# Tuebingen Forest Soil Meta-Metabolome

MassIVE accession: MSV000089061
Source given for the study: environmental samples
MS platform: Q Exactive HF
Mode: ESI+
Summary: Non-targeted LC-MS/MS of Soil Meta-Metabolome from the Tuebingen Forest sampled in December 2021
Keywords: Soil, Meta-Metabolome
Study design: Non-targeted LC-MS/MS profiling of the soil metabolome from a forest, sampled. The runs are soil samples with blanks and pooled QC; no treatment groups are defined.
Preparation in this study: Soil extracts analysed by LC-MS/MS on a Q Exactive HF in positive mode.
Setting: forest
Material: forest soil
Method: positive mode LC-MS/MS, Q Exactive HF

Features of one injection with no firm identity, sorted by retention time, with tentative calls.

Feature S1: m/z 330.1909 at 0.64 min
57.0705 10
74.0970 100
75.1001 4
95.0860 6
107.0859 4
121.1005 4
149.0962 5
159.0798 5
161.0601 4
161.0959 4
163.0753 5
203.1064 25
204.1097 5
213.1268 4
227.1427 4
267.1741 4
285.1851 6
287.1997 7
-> Tentative composition C16H28NO6+. Confidence 0.57.
Annotated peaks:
57.0705 = C4H9+
74.0970 = C4H12N+
95.0860 = C7H11+
149.0962 = C10H13O+
159.0798 = C11H11O+
161.0601 = C10H9O2+
161.0959 = C11H13O+
163.0753 = C10H11O2+
203.1064 = C13H15O2+
213.1268 = C15H17O+

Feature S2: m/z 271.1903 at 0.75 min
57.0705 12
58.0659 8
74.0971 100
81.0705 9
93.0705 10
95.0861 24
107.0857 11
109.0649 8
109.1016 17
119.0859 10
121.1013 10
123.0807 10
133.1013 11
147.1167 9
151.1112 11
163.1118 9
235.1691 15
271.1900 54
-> C15H27O4+; most likely C15H26O4 as [M+H]+. No structure assigned. Confidence 0.78.
Annotated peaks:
57.0705 = C4H9+
81.0705 = C6H9+
93.0705 = C7H9+
95.0861 = C7H11+
107.0857 = C8H11+
109.0649 = C7H9O+
109.1016 = C8H13+
119.0859 = C9H11+
123.0807 = C8H11O+
151.1112 = C10H15O+
235.1691 = C15H23O2+ (2 H2O lost)
271.1900 = C15H27O4+ (precursor)

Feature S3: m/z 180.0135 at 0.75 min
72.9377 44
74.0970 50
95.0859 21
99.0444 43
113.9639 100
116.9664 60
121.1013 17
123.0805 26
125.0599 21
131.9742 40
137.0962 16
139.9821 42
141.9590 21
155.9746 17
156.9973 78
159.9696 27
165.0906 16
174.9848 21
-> Not annotated.

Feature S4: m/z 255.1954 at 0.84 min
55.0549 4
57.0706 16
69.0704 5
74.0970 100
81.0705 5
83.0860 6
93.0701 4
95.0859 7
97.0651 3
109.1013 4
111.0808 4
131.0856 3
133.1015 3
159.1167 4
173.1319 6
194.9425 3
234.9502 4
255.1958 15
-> Composition C15H27O3+; not identified further. Some main peaks are unassigned, so the spectrum may be mixed.

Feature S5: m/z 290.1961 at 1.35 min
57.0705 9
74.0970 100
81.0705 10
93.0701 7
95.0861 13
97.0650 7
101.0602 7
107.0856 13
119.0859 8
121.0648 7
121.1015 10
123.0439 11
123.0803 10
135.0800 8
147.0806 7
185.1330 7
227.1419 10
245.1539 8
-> Composition C14H28NO5+; not identified further. This scan alone may not settle the call. Confidence 0.94.
Annotated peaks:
57.0705 = C4H9+
74.0970 = C4H12N+
81.0705 = C6H9+
93.0701 = C7H9+
95.0861 = C7H11+
97.0650 = C6H9O+
101.0602 = C5H9O2+
107.0856 = C8H11+
119.0859 = C9H11+
121.0648 = C8H9O+
123.0439 = C7H7O2+
123.0803 = C8H11O+
135.0800 = C9H11O+

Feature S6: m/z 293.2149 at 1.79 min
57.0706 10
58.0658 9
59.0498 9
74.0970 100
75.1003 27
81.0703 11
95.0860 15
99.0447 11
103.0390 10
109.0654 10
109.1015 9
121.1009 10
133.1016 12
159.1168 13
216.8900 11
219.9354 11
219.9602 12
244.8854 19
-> Tentative composition C14H30NO5+. What was isolated is the M+1 isotope of that ion. Confidence 0.71.

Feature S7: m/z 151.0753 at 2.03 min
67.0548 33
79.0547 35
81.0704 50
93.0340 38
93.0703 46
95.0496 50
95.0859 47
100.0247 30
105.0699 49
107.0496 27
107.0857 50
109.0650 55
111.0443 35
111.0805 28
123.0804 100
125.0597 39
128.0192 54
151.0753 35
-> Tentative composition C9H11O2+. Confidence 0.89.
Annotated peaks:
67.0548 = C5H7+ (C4H4O2 lost)
79.0547 = C6H7+ (C3H4O2 lost)
81.0704 = C6H9+ (C3H2O2 lost)
93.0340 = C6H5O+ (C3H6O lost)
93.0703 = C7H9+ (C2H2O2 lost)
95.0496 = C6H7O+ (C3H4O lost)
95.0859 = C7H11+ (C2O2 lost)
105.0699 = C8H9+ (CH2O2 lost)
107.0496 = C7H7O+ (C2H4O lost)
107.0857 = C8H11+ (CO2 lost)
109.0650 = C7H9O+ (C2H2O lost)
111.0443 = C6H7O2+ (C3H4 lost)
123.0804 = C8H11O+ (CO lost)
125.0597 = C7H9O2+ (C2H2 lost)
151.0753 = C9H11O2+ (precursor)

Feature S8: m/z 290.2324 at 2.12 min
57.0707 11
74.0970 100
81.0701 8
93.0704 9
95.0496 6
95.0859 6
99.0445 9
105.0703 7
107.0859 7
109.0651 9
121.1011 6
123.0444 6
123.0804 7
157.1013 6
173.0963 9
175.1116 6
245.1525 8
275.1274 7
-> Tentative composition C15H32NO4+. Confidence 0.86.
Annotated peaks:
57.0707 = C4H9+
81.0701 = C6H9+
93.0704 = C7H9+
95.0496 = C6H7O+
95.0859 = C7H11+
99.0445 = C5H7O2+
105.0703 = C8H9+
107.0859 = C8H11+
109.0651 = C7H9O+
123.0444 = C7H7O2+
123.0804 = C8H11O+

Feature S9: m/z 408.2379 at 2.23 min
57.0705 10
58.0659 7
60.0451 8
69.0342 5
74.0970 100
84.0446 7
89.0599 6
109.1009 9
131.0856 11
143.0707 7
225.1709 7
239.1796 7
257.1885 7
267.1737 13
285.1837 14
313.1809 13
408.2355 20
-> Tentative composition C22H34NO6+. Confidence 0.61.
Annotated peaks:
57.0705 = C4H9+
58.0659 = C3H8N+
60.0451 = C2H6NO+
69.0342 = C4H5O+
74.0970 = C4H12N+
84.0446 = C4H6NO+
109.1009 = C8H13+
143.0707 = C7H11O3+
239.1796 = C18H23+
313.1809 = C20H25O3+ (C2H9NO3 lost)
408.2355 = C22H34NO6+ (precursor)

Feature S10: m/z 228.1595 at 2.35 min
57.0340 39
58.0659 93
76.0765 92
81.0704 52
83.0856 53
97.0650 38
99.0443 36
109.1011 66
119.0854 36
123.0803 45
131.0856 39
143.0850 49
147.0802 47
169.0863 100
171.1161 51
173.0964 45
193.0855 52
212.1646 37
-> Tentative composition C12H22NO3+. Confidence 0.64.
Annotated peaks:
57.0340 = C3H5O+
81.0704 = C6H9+
83.0856 = C6H11+
97.0650 = C6H9O+
99.0443 = C5H7O2+
109.1011 = C8H13+
119.0854 = C9H11+
123.0803 = C8H11O+
143.0850 = C11H11+ (CH11NO3 lost)
169.0863 = C9H13O3+ (C3H9N lost)

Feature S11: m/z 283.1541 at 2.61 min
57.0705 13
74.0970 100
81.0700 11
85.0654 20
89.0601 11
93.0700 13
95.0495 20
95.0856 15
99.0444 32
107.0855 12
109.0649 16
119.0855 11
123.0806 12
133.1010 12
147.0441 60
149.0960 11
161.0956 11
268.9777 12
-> C15H23O5+; most likely C15H22O5 as [M+H]+. No structure assigned. Confidence 0.90.
Annotated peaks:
57.0705 = C4H9+
81.0700 = C6H9+
85.0654 = C5H9O+
89.0601 = C4H9O2+
93.0700 = C7H9+
95.0495 = C6H7O+
95.0856 = C7H11+
99.0444 = C5H7O2+
107.0855 = C8H11+
109.0649 = C7H9O+
119.0855 = C9H11+
123.0806 = C8H11O+
147.0441 = C9H7O2+
149.0960 = C10H13O+
161.0956 = C11H13O+
Chance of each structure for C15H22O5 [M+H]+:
artemisinin, CC1CCC2C(C)C(=O)OC3OC4(C)CCC1C32OO4: 0.23
something else: 0.77

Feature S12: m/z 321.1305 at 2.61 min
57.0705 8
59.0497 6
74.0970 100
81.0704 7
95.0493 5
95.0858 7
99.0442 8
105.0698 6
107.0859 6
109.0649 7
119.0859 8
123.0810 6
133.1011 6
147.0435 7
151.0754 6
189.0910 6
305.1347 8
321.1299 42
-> Fragments with one fitting formula: 123.0810 C8H11O+, 119.0859 C9H11+, 109.0649 C7H9O+, 107.0859 C8H11+, 105.0698 C8H9+, 99.0442 C5H7O2+, 95.0858 C7H11+, 95.0493 C6H7O+, 81.0704 C6H9+, 74.0970 C4H12N+, 59.0497 C3H7O+.

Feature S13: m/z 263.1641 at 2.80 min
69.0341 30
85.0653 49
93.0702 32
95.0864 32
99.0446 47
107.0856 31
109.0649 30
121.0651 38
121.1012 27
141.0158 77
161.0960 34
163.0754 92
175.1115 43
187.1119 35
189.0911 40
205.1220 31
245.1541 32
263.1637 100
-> C16H23O3+; most likely C16H22O3 as [M+H]+. No structure assigned. Confidence 0.84.
Annotated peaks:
69.0341 = C4H5O+
85.0653 = C5H9O+
93.0702 = C7H9+
95.0864 = C7H11+
99.0446 = C5H7O2+
107.0856 = C8H11+
109.0649 = C7H9O+
121.0651 = C8H9O+
161.0960 = C11H13O+
163.0754 = C10H11O2+
175.1115 = C12H15O+ (C4H8O2 lost)
187.1119 = C13H15O+ (C3H8O2 lost)
189.0911 = C12H13O2+ (C4H10O lost)
205.1220 = C13H17O2+ (C3H6O lost)
245.1541 = C16H21O2+ (H2O lost)
263.1637 = C16H23O3+ (precursor)

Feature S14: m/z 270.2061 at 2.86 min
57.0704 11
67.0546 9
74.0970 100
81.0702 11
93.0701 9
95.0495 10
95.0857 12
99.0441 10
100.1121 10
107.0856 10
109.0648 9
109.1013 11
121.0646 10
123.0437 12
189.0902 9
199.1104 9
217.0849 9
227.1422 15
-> Tentative composition C15H28NO3+. Confidence 0.84.
Annotated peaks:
57.0704 = C4H9+
67.0546 = C5H7+
81.0702 = C6H9+
93.0701 = C7H9+
95.0495 = C6H7O+
95.0857 = C7H11+
99.0441 = C5H7O2+
107.0856 = C8H11+
109.0648 = C7H9O+
109.1013 = C8H13+
121.0646 = C8H9O+
123.0437 = C7H7O2+

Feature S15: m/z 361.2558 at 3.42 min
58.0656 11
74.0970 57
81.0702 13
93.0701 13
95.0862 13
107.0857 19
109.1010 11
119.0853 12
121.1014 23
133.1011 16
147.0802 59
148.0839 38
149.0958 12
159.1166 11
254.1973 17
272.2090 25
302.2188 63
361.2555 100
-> Tentative composition C22H34NO3+. What was isolated is the M+1 isotope of that ion. Confidence 0.73.

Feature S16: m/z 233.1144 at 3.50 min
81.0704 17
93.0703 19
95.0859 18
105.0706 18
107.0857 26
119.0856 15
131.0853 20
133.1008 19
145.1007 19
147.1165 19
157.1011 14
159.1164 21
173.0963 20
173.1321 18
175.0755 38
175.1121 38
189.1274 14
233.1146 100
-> C12H18NaO3+; most likely C12H18O3 as [M+Na]+. No structure assigned. This ion alone may not settle the call. Confidence 0.71.
Annotated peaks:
81.0704 = C6H9+
93.0703 = C7H9+
95.0859 = C7H11+
105.0706 = C8H9+
107.0857 = C8H11+
119.0856 = C9H11+
173.0963 = C12H13O+ (H5NaO2 lost)
175.1121 = C12H15O+ (H3NaO2 lost)
233.1146 = C12H18NaO3+ (precursor)

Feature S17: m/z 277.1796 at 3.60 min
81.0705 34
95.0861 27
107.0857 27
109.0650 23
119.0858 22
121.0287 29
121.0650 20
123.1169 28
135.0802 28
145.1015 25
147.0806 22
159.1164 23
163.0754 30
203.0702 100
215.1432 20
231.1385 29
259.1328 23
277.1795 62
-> C17H25O3+; most likely C17H24O3 as [M+H]+. No structure assigned. Confidence 0.90.
Annotated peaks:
81.0705 = C6H9+
95.0861 = C7H11+
107.0857 = C8H11+
109.0650 = C7H9O+
119.0858 = C9H11+
121.0287 = C7H5O2+
121.0650 = C8H9O+
135.0802 = C9H11O+
163.0754 = C10H11O2+
215.1432 = C15H19O+ (C2H6O2 lost)
231.1385 = C15H19O2+ (C2H6O lost)
277.1795 = C17H25O3+ (precursor)

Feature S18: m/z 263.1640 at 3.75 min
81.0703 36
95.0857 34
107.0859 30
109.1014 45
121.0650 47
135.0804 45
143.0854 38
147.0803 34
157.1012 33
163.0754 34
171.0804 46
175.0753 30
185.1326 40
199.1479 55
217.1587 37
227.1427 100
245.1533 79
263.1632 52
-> Composition C16H23O3+; not identified further. Confidence 1.00.
Annotated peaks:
81.0703 = C6H9+
95.0857 = C7H11+
107.0859 = C8H11+
109.1014 = C8H13+
121.0650 = C8H9O+
135.0804 = C9H11O+
143.0854 = C11H11+
163.0754 = C10H11O2+
175.0753 = C11H11O2+ (C5H12O lost)
185.1326 = C14H17+ (C2H6O3 lost)
199.1479 = C15H19+ (CH2O2 + H2O lost)
217.1587 = C15H21O+ (CH2O2 lost)
227.1427 = C16H19O+ (2 H2O lost)
245.1533 = C16H21O2+ (H2O lost)
263.1632 = C16H23O3+ (precursor)
Chance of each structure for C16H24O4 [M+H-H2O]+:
CC1CCCC=CC2CC(O)CC2C(O)C=CC(=O)O1: 0.24
something else: 0.76

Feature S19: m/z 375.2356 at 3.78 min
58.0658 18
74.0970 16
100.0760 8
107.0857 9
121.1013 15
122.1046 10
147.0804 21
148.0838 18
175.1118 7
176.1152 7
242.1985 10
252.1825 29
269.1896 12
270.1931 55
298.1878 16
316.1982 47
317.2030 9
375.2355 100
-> Tentative composition C22H32NO4+. What was isolated is the M+1 isotope of that ion.

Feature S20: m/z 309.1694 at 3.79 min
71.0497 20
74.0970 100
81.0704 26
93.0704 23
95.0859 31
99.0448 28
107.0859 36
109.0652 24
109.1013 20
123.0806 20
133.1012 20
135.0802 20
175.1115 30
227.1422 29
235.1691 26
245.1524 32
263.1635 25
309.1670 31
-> C17H25O5+; most likely C17H24O5 as [M+H]+. No structure assigned. Confidence 0.81.
Annotated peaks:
71.0497 = C4H7O+
81.0704 = C6H9+
93.0704 = C7H9+
95.0859 = C7H11+
99.0448 = C5H7O2+
107.0859 = C8H11+
109.0652 = C7H9O+
109.1013 = C8H13+
123.0806 = C8H11O+
135.0802 = C9H11O+
175.1115 = C12H15O+
235.1691 = C15H23O2+ (C2H2O3 lost)
309.1670 = C17H25O5+ (precursor)

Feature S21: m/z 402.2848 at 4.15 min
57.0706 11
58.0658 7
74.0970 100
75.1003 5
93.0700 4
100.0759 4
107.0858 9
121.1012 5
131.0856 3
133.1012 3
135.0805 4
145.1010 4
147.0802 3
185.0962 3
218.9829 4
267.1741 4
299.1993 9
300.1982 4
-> Tentative composition C21H40NO6+. This ion alone may not settle the call. Confidence 0.74.
Annotated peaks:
57.0706 = C4H9+
58.0658 = C3H8N+
74.0970 = C4H12N+
100.0759 = C5H10NO+
107.0858 = C8H11+

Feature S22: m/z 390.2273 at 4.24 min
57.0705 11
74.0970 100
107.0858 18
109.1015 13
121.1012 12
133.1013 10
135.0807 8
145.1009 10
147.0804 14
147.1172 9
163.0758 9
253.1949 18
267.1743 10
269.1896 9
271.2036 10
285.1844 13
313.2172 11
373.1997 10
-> Tentative composition C22H32NO5+. This scan alone may not settle the call. Confidence 0.85.
Annotated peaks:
57.0705 = C4H9+
74.0970 = C4H12N+
107.0858 = C8H11+
109.1015 = C8H13+
135.0807 = C9H11O+
163.0758 = C10H11O2+
253.1949 = C19H25+
267.1743 = C19H23O+
269.1896 = C19H25O+
313.2172 = C21H29O2+ (CH3NO3 lost)

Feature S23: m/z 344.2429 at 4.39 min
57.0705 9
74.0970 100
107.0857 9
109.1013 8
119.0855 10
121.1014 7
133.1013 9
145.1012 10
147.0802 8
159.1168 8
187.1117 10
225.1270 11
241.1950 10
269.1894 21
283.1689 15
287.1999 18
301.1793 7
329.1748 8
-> Tentative composition C18H34NO5+. Confidence 0.60.
Annotated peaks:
57.0705 = C4H9+
74.0970 = C4H12N+
107.0857 = C8H11+
109.1013 = C8H13+
119.0855 = C9H11+
187.1117 = C13H15O+

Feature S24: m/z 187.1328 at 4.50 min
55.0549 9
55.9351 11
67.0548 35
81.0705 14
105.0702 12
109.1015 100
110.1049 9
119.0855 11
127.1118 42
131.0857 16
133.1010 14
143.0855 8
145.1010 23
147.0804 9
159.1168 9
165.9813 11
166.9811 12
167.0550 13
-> C10H19O3+; most likely C10H18O3 as [M+H]+. No structure assigned. Confidence 0.76.
Annotated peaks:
55.0549 = C4H7+
67.0548 = C5H7+
81.0705 = C6H9+
105.0702 = C8H9+ (C2H10O3 lost)
109.1015 = C8H13+ (C2H6O3 lost)
119.0855 = C9H11+ (CH8O3 lost)
127.1118 = C8H15O+ (C2H4O2 lost)

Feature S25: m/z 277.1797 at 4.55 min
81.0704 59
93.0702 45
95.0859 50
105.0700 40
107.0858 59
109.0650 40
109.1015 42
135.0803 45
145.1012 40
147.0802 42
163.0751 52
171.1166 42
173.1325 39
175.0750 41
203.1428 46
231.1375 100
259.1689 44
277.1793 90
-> C17H25O3+; most likely C17H24O3 as [M+H]+. No structure assigned. Confidence 0.84.
Annotated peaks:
81.0704 = C6H9+
93.0702 = C7H9+
95.0859 = C7H11+
105.0700 = C8H9+
107.0858 = C8H11+
109.0650 = C7H9O+
109.1015 = C8H13+
135.0803 = C9H11O+
163.0751 = C10H11O2+
175.0750 = C11H11O2+
203.1428 = C14H19O+ (C3H6O2 lost)
231.1375 = C15H19O2+ (C2H6O lost)
259.1689 = C17H23O2+ (H2O lost)
277.1793 = C17H25O3+ (precursor)
